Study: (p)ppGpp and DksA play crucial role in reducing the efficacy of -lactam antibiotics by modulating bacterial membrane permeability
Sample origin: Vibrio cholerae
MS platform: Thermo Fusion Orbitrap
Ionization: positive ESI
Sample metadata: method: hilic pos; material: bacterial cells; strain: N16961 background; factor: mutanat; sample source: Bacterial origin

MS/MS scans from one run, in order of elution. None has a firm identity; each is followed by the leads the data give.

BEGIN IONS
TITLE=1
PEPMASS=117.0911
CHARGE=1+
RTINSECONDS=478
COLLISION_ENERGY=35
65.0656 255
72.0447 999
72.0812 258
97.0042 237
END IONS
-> Ion formula probably C6H13O2+. Much of the strong signal is not assigned to this ion.

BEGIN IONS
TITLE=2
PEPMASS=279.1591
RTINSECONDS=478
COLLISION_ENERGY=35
56.0253 30
57.0703 347 C4H9+
59.0495 478 C3H7O+
60.0528 39
71.0860 143 C5H11+
71.0877 28
85.1015 100 C6H13+
103.0758 280 C5H11O2+
104.0790 34
121.0287 37
121.0864 87 C5H13O3+
149.0238 999 C8H5O3+
201.0468 83
207.1434 27
219.0581 171
END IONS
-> Ion C16H23O4+, likely [M+H]+ of C16H22O4; structure open. Class: Benzene and substituted derivatives. The spectrum may be mixed.
Ranked candidates for C16H22O4 [M+H]+: Dibutyl phthalate, CCCCOC(=O)c1ccccc1C(=O)OCCCC, p=30% | MEHP, CCCCC(CC)COC(=O)c1ccccc1C(=O)O, p=7% | Diisobutyl phthalate, CC(C)COC(=O)c1ccccc1C(=O)OCC(C)C, p=7% | other, p=56%

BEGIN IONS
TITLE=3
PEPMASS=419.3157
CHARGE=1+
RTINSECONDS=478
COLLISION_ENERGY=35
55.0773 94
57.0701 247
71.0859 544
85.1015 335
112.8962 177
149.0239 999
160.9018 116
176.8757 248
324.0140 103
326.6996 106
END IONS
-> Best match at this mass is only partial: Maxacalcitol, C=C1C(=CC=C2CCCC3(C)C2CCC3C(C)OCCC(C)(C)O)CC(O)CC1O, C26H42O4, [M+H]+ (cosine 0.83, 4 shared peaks). Candidate ion formulas, none certain: C26H43O4+ (score 0.72, explains 56%). The first would be C26H42O4 as [M+H]+. Assuming C26H43O4+: fragments: 149.0239 C8H5O3+, 85.1015 C6H13+, 71.0859 C5H11+, 57.0701 C4H9+.

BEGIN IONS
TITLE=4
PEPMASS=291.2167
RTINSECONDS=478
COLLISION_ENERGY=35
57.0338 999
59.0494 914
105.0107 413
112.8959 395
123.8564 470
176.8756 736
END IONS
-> Ion formula probably C15H31O5+. Much of the strong signal is not assigned to this ion.

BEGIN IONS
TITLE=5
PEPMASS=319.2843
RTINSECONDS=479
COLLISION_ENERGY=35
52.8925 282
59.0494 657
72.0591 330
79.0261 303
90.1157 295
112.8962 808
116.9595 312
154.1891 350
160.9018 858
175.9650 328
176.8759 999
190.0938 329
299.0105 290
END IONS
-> Ion formula probably C18H39O4+. Another ion of the same compound would help confirm this. Much of the strong signal is not assigned to this ion.

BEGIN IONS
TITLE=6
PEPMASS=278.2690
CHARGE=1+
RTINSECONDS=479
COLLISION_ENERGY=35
57.0703 337 C4H9+
59.0495 999 C3H7O+
71.0860 356 C5H11+
85.1016 260 C6H13+
103.0759 750 C5H11O2+
121.0863 115 C5H13O3+
149.0237 60
160.9024 21
169.9380 19
219.0577 42
223.0142 16
249.2862 17
265.1311 18
END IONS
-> Tentatively 1-[2-(2-methoxyethoxy)ethoxy]decane, CCCCCCCCCCOCCOCCOC or a related isomer (C15H32O3, [M+NH4]+).
Ranked candidates for C15H32O3 [M+NH4]+: 1-[2-(2-methoxyethoxy)ethoxy]decane, CCCCCCCCCCOCCOCCOC, p=52% | 2-(1-decoxypropan-2-yloxy)ethanol, CCCCCCCCCCOCC(C)OCCO, p=4% | other, p=44%

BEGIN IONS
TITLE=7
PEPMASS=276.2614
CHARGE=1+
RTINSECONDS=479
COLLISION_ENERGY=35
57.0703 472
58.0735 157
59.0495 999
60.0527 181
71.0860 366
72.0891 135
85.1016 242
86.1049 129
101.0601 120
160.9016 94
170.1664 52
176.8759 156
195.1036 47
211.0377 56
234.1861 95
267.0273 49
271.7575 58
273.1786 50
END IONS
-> Ion C16H35O3+, likely [M+H]+ of C16H34O3; structure open. What was isolated is the M+1 isotope of that ion.

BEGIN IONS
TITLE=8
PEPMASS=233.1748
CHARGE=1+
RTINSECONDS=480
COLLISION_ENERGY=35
57.0339 999 C3H5O+
58.9730 67
59.0496 359 C3H7O+
75.0022 75
101.8625 67
141.8971 68
174.0821 70
END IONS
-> Ion formula probably C12H25O4+.
Ranked candidates: CC=COC(C)COCC(C)OCC(C)O as [M+H]+ (in silico), p=5% | CC=COCC(C)OCC(C)OCC(C)O as [M+H]+, p=5% | Tetrapropylene glycol, CC(O)COC(C)COC(C)COC(C)CO as [M+H-H2O]+, p=4% | 3-[3-(3-prop-2-enoxypropoxy)propoxy]propan-1-ol, C=CCOCCCOCCCOCCCO as [M+H]+, p=3% | other, p=83%

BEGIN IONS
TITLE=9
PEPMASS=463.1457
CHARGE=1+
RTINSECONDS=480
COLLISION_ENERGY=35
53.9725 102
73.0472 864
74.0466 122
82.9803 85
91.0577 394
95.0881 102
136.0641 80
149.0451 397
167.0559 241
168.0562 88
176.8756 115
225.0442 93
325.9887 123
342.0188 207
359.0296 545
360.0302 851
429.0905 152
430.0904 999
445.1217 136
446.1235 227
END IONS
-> Reads as siloxane background ion.

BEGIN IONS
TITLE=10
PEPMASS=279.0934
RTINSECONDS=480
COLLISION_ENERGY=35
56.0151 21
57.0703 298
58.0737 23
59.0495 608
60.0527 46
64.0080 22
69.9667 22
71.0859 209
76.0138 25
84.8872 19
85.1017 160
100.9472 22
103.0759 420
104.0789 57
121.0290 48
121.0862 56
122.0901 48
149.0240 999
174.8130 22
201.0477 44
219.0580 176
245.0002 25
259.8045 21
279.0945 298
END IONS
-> Ion formula probably C18H16OP+. Much of the strong signal is not assigned to this ion. The spectrum may be mixed.

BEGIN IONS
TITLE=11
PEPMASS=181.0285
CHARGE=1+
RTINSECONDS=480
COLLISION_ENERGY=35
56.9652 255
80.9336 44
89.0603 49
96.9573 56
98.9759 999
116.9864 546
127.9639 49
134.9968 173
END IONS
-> Reads as inorganic or metal-containing ion.

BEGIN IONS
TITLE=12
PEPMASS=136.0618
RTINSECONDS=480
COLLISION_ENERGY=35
91.8732 89
119.0358 101 C5H3N4+
136.0623 999 precursor
END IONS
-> The ion is C5H6N5+. This scan alone may not settle the call.

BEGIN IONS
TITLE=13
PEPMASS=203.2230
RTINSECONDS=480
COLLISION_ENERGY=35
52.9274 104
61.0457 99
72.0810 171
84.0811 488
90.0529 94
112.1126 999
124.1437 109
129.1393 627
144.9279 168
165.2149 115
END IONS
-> The ion is C10H27N4+. This scan alone may not settle the call. Much of the strong signal is not assigned to this ion.

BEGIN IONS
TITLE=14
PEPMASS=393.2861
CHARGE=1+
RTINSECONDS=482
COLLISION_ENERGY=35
57.0701 70 C4H9+
112.8959 33
139.0668 28
160.9017 24
176.8758 59
209.1294 43 C11H17N2O2+
293.1870 47 C16H25N2O3+
302.1876 59
360.8017 34
376.2610 999 C21H34N3O3+
END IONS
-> Tentatively CC(C)(C)C(=O)Nc1cc(NC(=O)C(C)(C)C)cc(NC(=O)C(C)(C)C)c1 or a related isomer (C21H33N3O3, [M+NH4]+). Class: Benzene and substituted derivatives.
Ranked candidates for C21H33N3O3 [M+NH4]+: CC(C)(C)C(=O)Nc1cc(NC(=O)C(C)(C)C)cc(NC(=O)C(C)(C)C)c1, p=43% | other, p=57%

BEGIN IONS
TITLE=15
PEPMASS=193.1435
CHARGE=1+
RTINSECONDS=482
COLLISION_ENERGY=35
53.0067 34
57.0337 63 C3H5O+
59.0495 999 C3H7O+
67.9719 39
END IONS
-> Ion C9H21O4+, likely [M+H]+ of C9H20O4; structure open.
Ranked candidates for C9H20O4 [M+H]+: 2-[2-(2-hydroxypropoxy)propoxy]propan-1-ol, CC(O)COC(C)COC(C)CO, p=30% | CC(CO)OCCCOCCCO (in silico), p=3% | other, p=67%

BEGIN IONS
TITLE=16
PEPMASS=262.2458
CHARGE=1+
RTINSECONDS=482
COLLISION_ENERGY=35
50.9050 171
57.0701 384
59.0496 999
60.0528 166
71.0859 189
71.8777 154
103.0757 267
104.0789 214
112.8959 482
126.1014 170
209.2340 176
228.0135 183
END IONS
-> Ion C15H33O3+, likely [M+H]+ of C15H32O3; structure open. What was isolated is the M+1 isotope of that ion.

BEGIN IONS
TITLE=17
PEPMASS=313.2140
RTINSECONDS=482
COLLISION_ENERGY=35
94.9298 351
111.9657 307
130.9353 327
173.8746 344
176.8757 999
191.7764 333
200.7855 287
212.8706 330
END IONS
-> The ion is C16H34KO3+. Another ion of the same compound would help confirm this. Much of the strong signal is not assigned to this ion.

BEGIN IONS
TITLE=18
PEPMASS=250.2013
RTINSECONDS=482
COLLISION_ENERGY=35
51.0212 59
52.9593 58
57.0339 999 C3H5O+
59.0495 309 C3H7O+
72.0568 62
94.9302 88
99.0811 73 C6H11O+
115.0761 98 C6H11O2+
124.1520 64
139.1115 67 C9H15O+
144.9284 55
157.1229 115 C9H17O2+
157.9302 52
176.8761 101
202.9254 59
211.9183 60
END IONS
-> Ion formula probably C12H28NO4+.
Ranked candidates for C12H24O4 [M+NH4]+: C=CCOCC(C)OCC(C)OCC(C)O, p=31% | 2-[2-(2-prop-2-enoxypropoxy)propoxy]propan-1-ol, C=CCOC(C)COC(C)COC(C)CO, p=5% | other, p=64%

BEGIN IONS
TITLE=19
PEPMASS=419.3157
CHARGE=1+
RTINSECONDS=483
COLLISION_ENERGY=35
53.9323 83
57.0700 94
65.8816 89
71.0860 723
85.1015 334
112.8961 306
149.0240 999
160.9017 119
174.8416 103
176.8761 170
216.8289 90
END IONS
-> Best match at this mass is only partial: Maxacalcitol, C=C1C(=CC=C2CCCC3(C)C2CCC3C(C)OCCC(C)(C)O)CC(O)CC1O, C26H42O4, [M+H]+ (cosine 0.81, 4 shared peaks). Candidate ion formulas, none certain: C26H43O4+ (score 0.67, explains 52%). The first would be C26H42O4 as [M+H]+. Assuming C26H43O4+: fragment formulas: 149.0240 C8H5O3+, 85.1015 C6H13+, 71.0860 C5H11+, 57.0700 C4H9+.
